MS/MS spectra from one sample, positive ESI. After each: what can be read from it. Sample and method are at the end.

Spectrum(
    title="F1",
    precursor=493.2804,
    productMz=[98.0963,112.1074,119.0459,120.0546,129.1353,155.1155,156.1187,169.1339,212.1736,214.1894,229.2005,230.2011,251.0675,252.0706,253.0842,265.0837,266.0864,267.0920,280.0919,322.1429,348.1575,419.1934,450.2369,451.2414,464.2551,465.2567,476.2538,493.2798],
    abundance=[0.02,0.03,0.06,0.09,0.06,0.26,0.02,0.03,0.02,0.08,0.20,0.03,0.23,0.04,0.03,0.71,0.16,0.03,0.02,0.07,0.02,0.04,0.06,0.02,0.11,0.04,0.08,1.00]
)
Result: [M+H]+ of C28H36N4O4; a weak lead is O=C1C2c3cc(ccc3OC2c2ccc(O)cc2)C2CC(O)=NCCCN1CCCCNCCCN2 or something close to it. Confidence 0.51. RT = 3.0 min.
Assigned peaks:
120.0546 C6H6N3+
155.1155 C8H15N2O+
214.1894 C11H24N3O+
229.2005 C11H25N4O+
251.0675 C16H11O3+
253.0842 C16H13O3+
265.0837 C17H13O3+
322.1429 C20H20NO3+
419.1934 C25H27N2O4+
450.2369 C26H32N3O4+
476.2538 C28H34N3O4+
493.2798 C28H37N4O4+ (precursor)
Ranked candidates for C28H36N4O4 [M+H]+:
O=C1C2c3cc(ccc3OC2c2ccc(O)cc2)C2CC(O)=NCCCN1CCCCNCCCN2 0.35
O=C1CC2NCCCNCCCCN(CCCN1)C(=O)C=Cc1ccc(O)c(c1)Oc1ccc2cc1 0.12
O=C1CC2NCCCNCCCCN(CCCN1)C(=O)C1c3c(cccc32)OC1c1ccc(O)cc1 0.11
O=C1CC2NCCCCNCCCN(CCCN1)C(=O)C1c3cc2ccc3OC1c1ccc(O)cc1 0.06
not listed 0.36

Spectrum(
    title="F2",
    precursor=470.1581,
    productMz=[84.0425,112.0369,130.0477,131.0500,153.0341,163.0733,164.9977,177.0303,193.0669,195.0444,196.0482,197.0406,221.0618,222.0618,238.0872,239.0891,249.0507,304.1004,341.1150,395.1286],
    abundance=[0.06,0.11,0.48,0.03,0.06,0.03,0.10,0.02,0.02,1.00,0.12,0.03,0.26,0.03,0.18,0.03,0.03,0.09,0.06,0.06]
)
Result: Tentative composition C20H28N3O8S+. Class: Carboxylic acids and derivatives. Confidence 0.70. RT = 3.1 min.
Assigned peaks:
84.0425 C4H6NO+
130.0477 C5H8NO3+
238.0872 C12H16NO2S+
304.1004 C12H18NO8+
341.1150 C15H21N2O5S+

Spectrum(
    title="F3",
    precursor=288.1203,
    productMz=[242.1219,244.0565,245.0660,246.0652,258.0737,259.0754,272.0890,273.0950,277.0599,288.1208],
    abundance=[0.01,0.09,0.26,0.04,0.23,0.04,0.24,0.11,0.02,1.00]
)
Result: Reads as metal adduct ion. Confidence 0.52. RT = 3.3 min

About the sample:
Organism or sample type: Mus musculus
MS platform: impact
This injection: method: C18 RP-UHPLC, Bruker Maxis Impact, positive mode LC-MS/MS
